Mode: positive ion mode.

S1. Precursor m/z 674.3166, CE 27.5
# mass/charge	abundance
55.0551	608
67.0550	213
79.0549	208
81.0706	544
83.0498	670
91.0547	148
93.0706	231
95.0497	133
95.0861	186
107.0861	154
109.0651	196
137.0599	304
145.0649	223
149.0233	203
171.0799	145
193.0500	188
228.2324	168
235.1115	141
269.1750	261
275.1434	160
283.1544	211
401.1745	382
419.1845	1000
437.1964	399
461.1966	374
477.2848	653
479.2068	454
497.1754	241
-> C35H48NO12+; most likely C35H44O12 as [M+NH4]+. No structure assigned.
Fragment ions: m/z 479.2068 C28H31O7+ | m/z 477.2848 C27H41O7+ | m/z 437.1964 C26H29O6+ | m/z 283.1544 C15H23O5+ | m/z 275.1434 C20H19O+ | m/z 269.1750 C15H25O4+ | m/z 235.1115 C17H15O+ | m/z 228.2324 C14H30NO+ | m/z 193.0500 C10H9O4+ | m/z 171.0799 C12H11O+ | m/z 149.0233 C8H5O3+ | m/z 145.0649 C10H9O+ | m/z 137.0599 C8H9O2+ | m/z 109.0651 C7H9O+ | m/z 107.0861 C8H11+ | m/z 95.0861 C7H11+ | m/z 95.0497 C6H7O+ | m/z 93.0706 C7H9+ | m/z 91.0547 C7H7+ | m/z 83.0498 C5H7O+ | m/z 81.0706 C6H9+ | m/z 79.0549 C6H7+ | m/z 67.0550 C5H7+ | m/z 55.0551 C4H7+

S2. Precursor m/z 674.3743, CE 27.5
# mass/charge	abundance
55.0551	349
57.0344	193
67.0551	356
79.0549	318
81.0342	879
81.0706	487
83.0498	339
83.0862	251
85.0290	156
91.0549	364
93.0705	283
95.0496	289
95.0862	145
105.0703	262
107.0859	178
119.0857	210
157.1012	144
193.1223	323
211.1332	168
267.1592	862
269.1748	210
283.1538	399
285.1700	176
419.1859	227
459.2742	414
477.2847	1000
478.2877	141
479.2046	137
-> C33H56NO13+; most likely C33H52O13 as [M+NH4]+. No structure assigned.
Fragment ions: m/z 477.2847 C27H41O7+ | m/z 285.1700 C15H25O5+ | m/z 283.1538 C15H23O5+ | m/z 269.1748 C15H25O4+ | m/z 267.1592 C15H23O4+ | m/z 211.1332 C12H19O3+ | m/z 193.1223 C12H17O2+ | m/z 157.1012 C12H13+ | m/z 119.0857 C9H11+ | m/z 107.0859 C8H11+ | m/z 105.0703 C8H9+ | m/z 95.0862 C7H11+ | m/z 95.0496 C6H7O+ | m/z 93.0705 C7H9+ | m/z 91.0549 C7H7+ | m/z 85.0290 C4H5O2+ | m/z 83.0862 C6H11+ | m/z 83.0498 C5H7O+ | m/z 81.0706 C6H9+ | m/z 81.0342 C5H5O+ | m/z 79.0549 C6H7+ | m/z 67.0551 C5H7+ | m/z 57.0344 C3H5O+ | m/z 55.0551 C4H7+

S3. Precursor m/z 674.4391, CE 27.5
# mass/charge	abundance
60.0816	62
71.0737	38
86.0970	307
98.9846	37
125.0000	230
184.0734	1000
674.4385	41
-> Best ion formula, uncertain: C35H65NO9P+. Likely class: Glycerophospholipids.
Fragment ions: m/z 674.4385 precursor | m/z 184.0734 C5H15NO4P+ | m/z 125.0000 C2H6O4P+ | m/z 86.0970 C5H12N+ | m/z 60.0816 C3H10N+

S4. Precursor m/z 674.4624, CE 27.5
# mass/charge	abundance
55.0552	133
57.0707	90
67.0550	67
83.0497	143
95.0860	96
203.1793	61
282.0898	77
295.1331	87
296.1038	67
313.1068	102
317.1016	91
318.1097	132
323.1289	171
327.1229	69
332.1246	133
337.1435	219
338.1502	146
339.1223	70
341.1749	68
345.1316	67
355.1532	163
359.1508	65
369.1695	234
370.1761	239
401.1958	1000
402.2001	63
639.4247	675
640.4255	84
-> Best ion formula, uncertain: C39H64NO8+.
Fragment ions: m/z 639.4247 C39H59O7+ (loss of H2O + NH3) | m/z 401.1958 C23H29O6+ | m/z 369.1695 C22H25O5+ | m/z 341.1749 C21H25O4+ | m/z 339.1223 C20H19O5+ | m/z 337.1435 C21H21O4+ | m/z 327.1229 C19H19O5+ | m/z 323.1289 C20H19O4+ | m/z 318.1097 C17H18O6+• | m/z 317.1016 C17H17O6+ | m/z 313.1068 C18H17O5+ | m/z 295.1331 C19H19O3+ | m/z 203.1793 C15H23+ | m/z 95.0860 C7H11+ | m/z 83.0497 C5H7O+ | m/z 67.0550 C5H7+ | m/z 57.0707 C4H9+ | m/z 55.0552 C4H7+

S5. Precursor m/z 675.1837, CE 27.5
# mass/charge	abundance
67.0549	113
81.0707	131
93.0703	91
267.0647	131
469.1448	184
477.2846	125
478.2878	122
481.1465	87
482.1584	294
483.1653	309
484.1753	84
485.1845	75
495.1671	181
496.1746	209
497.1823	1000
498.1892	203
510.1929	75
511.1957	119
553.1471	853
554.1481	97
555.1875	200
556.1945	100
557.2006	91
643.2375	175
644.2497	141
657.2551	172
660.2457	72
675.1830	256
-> By mass alone: 93.0703 C7H9+. Formula: undetermined. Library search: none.

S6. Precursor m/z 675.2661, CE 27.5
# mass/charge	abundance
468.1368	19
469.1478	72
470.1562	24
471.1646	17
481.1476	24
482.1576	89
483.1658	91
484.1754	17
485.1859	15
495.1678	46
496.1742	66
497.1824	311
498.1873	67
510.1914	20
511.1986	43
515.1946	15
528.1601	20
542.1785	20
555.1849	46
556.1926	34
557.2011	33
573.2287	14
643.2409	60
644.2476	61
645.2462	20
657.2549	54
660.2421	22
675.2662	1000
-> Precursor loses CH4O to 643.2409. Candidate ion formulas, none certain: C35H39N4O10+ (score 0.38, explains 97%). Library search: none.

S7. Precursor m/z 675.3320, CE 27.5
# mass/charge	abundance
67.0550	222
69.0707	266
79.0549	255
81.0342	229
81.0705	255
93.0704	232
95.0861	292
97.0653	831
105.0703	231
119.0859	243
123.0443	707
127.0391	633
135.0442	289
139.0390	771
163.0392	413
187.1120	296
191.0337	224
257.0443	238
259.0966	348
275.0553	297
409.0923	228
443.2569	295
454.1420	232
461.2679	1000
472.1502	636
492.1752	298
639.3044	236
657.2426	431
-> By mass alone: 139.0390 C7H7O3+, 127.0391 C6H7O3+, 123.0443 C7H7O2+, 119.0859 C9H11+, 105.0703 C8H9+, 97.0653 C6H9O+, 95.0861 C7H11+, 93.0704 C7H9+, 81.0705 C6H9+. Formula: undetermined. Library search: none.

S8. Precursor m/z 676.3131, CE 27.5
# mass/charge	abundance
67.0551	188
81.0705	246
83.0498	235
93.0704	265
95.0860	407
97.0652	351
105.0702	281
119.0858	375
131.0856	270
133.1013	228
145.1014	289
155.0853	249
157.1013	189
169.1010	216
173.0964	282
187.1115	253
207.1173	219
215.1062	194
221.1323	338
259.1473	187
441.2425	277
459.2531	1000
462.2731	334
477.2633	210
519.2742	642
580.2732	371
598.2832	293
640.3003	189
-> By mass alone: 169.1010 C13H13+, 157.1013 C12H13+, 155.0853 C12H11+, 145.1014 C11H13+, 133.1013 C10H13+, 131.0856 C10H11+, 119.0858 C9H11+, 105.0702 C8H9+, 97.0652 C6H9O+, 95.0860 C7H11+, 93.0704 C7H9+, 83.0498 C5H7O+, 81.0705 C6H9+. Formula: undetermined. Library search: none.

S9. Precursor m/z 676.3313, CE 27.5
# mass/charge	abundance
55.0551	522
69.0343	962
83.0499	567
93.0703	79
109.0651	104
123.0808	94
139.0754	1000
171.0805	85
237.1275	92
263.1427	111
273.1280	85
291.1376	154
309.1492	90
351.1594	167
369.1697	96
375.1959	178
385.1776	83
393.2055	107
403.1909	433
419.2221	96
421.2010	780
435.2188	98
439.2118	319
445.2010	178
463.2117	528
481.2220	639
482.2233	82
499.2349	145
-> By mass alone: 123.0808 C8H11O+, 109.0651 C7H9O+, 93.0703 C7H9+. Formula: undetermined. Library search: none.

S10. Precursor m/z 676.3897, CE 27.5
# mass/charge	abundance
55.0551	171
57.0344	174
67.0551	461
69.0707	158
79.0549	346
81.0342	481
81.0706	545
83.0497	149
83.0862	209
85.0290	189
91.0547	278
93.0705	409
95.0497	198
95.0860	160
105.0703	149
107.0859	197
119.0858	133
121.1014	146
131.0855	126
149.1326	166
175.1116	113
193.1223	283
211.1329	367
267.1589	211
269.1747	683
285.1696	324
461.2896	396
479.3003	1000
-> C33H58NO13+; most likely C33H54O13 as [M+NH4]+. No structure assigned.
Fragment ions: m/z 479.3003 C27H43O7+ | m/z 285.1696 C15H25O5+ | m/z 269.1747 C15H25O4+ | m/z 267.1589 C15H23O4+ | m/z 211.1329 C12H19O3+ | m/z 193.1223 C12H17O2+ | m/z 175.1116 C12H15O+ | m/z 149.1326 C11H17+ | m/z 131.0855 C10H11+ | m/z 121.1014 C9H13+ | m/z 119.0858 C9H11+ | m/z 107.0859 C8H11+ | m/z 105.0703 C8H9+ | m/z 95.0860 C7H11+ | m/z 95.0497 C6H7O+ | m/z 93.0705 C7H9+ | m/z 91.0547 C7H7+ | m/z 85.0290 C4H5O2+ | m/z 83.0862 C6H11+ | m/z 83.0497 C5H7O+ | m/z 81.0706 C6H9+ | m/z 81.0342 C5H5O+ | m/z 79.0549 C6H7+ | m/z 69.0707 C5H9+ | m/z 67.0551 C5H7+ | m/z 57.0344 C3H5O+ | m/z 55.0551 C4H7+

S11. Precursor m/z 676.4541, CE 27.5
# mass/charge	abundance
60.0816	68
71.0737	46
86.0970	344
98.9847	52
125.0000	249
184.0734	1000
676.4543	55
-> Best ion formula, uncertain: C35H67NO9P+.
Fragment ions: m/z 676.4543 precursor | m/z 184.0734 C5H15NO4P+ | m/z 125.0000 C2H6O4P+ | m/z 98.9847 H4O4P+ | m/z 86.0970 C5H12N+ | m/z 60.0816 C3H10N+

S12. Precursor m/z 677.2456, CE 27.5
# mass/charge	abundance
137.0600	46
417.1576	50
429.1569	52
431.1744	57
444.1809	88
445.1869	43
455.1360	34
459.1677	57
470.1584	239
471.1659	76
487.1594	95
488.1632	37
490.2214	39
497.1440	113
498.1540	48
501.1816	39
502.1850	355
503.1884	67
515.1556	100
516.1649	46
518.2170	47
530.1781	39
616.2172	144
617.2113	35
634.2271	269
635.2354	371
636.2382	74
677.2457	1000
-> Precursor loses C2H2O to 635.2354. By mass alone: 137.0600 C8H9O2+. Candidate ion formulas, none certain: C34H37N4O11+ (score 0.17, explains 92%). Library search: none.

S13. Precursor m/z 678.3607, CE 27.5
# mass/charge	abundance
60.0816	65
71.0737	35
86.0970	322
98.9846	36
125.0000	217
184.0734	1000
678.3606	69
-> Best ion formula, uncertain: C32H57NO12P+.
Fragment ions: m/z 678.3606 precursor | m/z 184.0734 C5H15NO4P+ | m/z 125.0000 C2H6O4P+ | m/z 86.0970 C5H12N+ | m/z 60.0816 C3H10N+

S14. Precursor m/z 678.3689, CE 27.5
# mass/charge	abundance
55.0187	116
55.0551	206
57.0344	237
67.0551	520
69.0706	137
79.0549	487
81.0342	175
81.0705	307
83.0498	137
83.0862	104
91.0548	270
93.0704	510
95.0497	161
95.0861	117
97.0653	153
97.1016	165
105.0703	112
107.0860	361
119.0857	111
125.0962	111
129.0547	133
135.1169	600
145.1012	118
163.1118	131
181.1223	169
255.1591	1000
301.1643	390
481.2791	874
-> A weak lead: MGDG 23:4;O4, C32H52O14, [M+NH4]+.
Fragment ions: m/z 481.2791 C26H41O8+ | m/z 301.1643 C15H25O6+ | m/z 255.1591 C14H23O4+ | m/z 181.1223 C11H17O2+ | m/z 163.1118 C11H15O+ | m/z 145.1012 C11H13+ | m/z 135.1169 C10H15+ | m/z 129.0547 C6H9O3+ | m/z 125.0962 C8H13O+ | m/z 119.0857 C9H11+ | m/z 107.0860 C8H11+ | m/z 105.0703 C8H9+ | m/z 97.1016 C7H13+ | m/z 97.0653 C6H9O+ | m/z 95.0861 C7H11+ | m/z 95.0497 C6H7O+ | m/z 93.0704 C7H9+ | m/z 91.0548 C7H7+ | m/z 83.0862 C6H11+ | m/z 83.0498 C5H7O+ | m/z 81.0705 C6H9+ | m/z 81.0342 C5H5O+ | m/z 79.0549 C6H7+ | m/z 69.0706 C5H9+ | m/z 67.0551 C5H7+ | m/z 57.0344 C3H5O+ | m/z 55.0551 C4H7+ | m/z 55.0187 C3H3O+

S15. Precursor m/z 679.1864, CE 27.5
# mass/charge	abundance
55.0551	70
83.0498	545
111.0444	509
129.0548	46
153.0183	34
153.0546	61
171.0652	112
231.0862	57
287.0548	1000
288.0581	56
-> [M+H]+ of C31H34O17; a weak lead is CC(=O)OC1C(C)OC(Oc2c(-c3ccc(O)cc3)oc3cc(OC4OC(CO)C(O)C(O)C4O)cc(O)c3c2=O)C(OC(C)=O)C1O or something close to it. Likely class: Flavonoids.
Fragment ions: m/z 287.0548 C15H11O6+ | m/z 231.0862 C10H15O6+ | m/z 171.0652 C8H11O4+ | m/z 153.0546 C8H9O3+ | m/z 129.0548 C6H9O3+ | m/z 111.0444 C6H7O2+ | m/z 83.0498 C5H7O+ | m/z 55.0551 C4H7+

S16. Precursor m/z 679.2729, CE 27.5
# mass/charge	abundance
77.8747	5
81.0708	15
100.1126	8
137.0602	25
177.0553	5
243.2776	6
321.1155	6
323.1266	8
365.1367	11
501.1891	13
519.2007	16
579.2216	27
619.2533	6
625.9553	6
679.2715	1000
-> Best ion formula, uncertain: C35H44NaO12+.
Fragment ions: m/z 679.2715 precursor | m/z 619.2533 C33H40NaO10+ (loss of C2H4O2) | m/z 579.2216 C30H36NaO10+ | m/z 501.1891 C28H30NaO7+ | m/z 365.1367 C20H22NaO5+ | m/z 323.1266 C18H20NaO4+ | m/z 321.1155 C11H22NaO9+ | m/z 177.0553 C10H9O3+ | m/z 137.0602 C8H9O2+ | m/z 81.0708 C6H9+
Possible structures for C35H44O12 [M+Na]+ (probability): 0.38 CC=C(C)C(=O)OC1CC2C(C)(C)OC3CC(=O)OC32CC2(O)CC(OC(C)=O)C34OC(C5C=C(C)C(=O)O5)C(C)C3CC3OC34C12 | 0.62 not listed

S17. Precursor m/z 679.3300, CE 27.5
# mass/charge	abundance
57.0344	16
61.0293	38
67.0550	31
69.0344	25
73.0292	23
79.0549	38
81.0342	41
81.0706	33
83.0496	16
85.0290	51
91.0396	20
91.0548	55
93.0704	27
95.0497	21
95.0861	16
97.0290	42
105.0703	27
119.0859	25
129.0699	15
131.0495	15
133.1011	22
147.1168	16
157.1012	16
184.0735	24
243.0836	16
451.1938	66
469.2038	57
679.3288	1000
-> By mass alone: 157.1012 C12H13+, 147.1168 C11H15+, 133.1011 C10H13+, 129.0699 C10H9+, 119.0859 C9H11+, 105.0703 C8H9+, 97.0290 C5H5O2+, 95.0861 C7H11+, 95.0497 C6H7O+, 93.0704 C7H9+, 91.0548 C7H7+, 91.0396 C3H7O3+, 85.0290 C4H5O2+, 83.0496 C5H7O+. Often a marker: 91.0548 (benzyl or tropylium); isomers are possible. Formula: undetermined. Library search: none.

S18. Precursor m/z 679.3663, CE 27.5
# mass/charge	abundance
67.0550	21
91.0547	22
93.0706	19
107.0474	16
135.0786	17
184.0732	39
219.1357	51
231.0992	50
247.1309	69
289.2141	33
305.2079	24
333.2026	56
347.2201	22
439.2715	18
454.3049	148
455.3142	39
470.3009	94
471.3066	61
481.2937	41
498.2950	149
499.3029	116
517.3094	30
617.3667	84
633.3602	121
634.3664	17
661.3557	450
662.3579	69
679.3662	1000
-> Best ion formula, uncertain: C34H56NaO12+.
Fragment ions: m/z 679.3662 precursor | m/z 661.3557 C34H54NaO11+ (loss of H2O) | m/z 633.3602 C33H54NaO10+ (loss of CH2O2) | m/z 617.3667 C33H54NaO9+ (loss of CH2O3) | m/z 499.3029 C28H44NaO6+ | m/z 498.2950 C28H43NaO6+• | m/z 481.2937 C28H42NaO5+ | m/z 470.3009 C27H43NaO5+• | m/z 455.3142 C27H44NaO4+ | m/z 454.3049 C27H43NaO4+• | m/z 347.2201 C19H32NaO4+ | m/z 289.2141 C17H30NaO2+ | m/z 247.1309 C13H20NaO3+ | m/z 231.0992 C12H16NaO3+ | m/z 219.1357 C12H20NaO2+ | m/z 93.0706 C7H9+ | m/z 91.0547 C7H7+ | m/z 67.0550 C5H7+

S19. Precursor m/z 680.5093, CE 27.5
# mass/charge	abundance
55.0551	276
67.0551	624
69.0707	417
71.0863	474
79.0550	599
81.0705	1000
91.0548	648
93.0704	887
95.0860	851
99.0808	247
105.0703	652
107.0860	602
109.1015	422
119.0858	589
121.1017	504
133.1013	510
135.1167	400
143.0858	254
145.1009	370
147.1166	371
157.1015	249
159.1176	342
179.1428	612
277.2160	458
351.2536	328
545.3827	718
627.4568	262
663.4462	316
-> Best ion formula, uncertain: C39H70NO8+.
Fragment ions: m/z 351.2536 C21H35O4+ | m/z 277.2160 C18H29O2+ | m/z 179.1428 C12H19O+ | m/z 159.1176 C12H15+ | m/z 157.1015 C12H13+ | m/z 147.1166 C11H15+ | m/z 145.1009 C11H13+ | m/z 143.0858 C11H11+ | m/z 135.1167 C10H15+ | m/z 133.1013 C10H13+ | m/z 121.1017 C9H13+ | m/z 119.0858 C9H11+ | m/z 109.1015 C8H13+ | m/z 107.0860 C8H11+ | m/z 105.0703 C8H9+ | m/z 99.0808 C6H11O+ | m/z 95.0860 C7H11+ | m/z 93.0704 C7H9+ | m/z 91.0548 C7H7+ | m/z 81.0705 C6H9+ | m/z 79.0550 C6H7+ | m/z 71.0863 C5H11+ | m/z 69.0707 C5H9+ | m/z 67.0551 C5H7+ | m/z 55.0551 C4H7+

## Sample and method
Study organism: Schisandra chinensis
Acquired on: Q Exactive
Data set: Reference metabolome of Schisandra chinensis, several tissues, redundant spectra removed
